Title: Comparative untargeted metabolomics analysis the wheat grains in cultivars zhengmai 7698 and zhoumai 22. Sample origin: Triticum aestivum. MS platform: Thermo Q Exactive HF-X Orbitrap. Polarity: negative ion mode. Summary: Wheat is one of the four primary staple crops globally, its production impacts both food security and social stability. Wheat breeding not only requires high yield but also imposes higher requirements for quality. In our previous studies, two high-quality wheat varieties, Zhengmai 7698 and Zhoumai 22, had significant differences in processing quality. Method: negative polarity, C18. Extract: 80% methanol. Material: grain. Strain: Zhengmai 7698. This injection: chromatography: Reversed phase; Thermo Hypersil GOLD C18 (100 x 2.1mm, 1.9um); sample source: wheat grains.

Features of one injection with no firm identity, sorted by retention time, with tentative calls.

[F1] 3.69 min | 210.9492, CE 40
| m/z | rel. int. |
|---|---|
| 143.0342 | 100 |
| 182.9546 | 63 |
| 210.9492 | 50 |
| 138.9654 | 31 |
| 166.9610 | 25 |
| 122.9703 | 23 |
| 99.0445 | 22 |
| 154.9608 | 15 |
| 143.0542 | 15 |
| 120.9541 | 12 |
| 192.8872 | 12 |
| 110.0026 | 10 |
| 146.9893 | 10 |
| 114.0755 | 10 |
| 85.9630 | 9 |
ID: Likely inorganic or metal-containing ion. (p = 0.80) The spectrum may be mixed.

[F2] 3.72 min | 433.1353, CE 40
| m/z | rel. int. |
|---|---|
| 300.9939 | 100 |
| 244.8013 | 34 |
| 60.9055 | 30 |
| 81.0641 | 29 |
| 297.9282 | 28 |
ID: Best ion formula, uncertain: C18H25O12-. This scan alone may not settle the call. Some main peaks are unassigned, so the spectrum may be mixed.

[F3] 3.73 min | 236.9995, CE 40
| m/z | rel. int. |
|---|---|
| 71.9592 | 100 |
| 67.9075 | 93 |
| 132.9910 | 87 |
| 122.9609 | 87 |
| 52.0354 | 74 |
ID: Likely inorganic or metal-containing ion. (p = 0.65) The spectrum may be mixed.
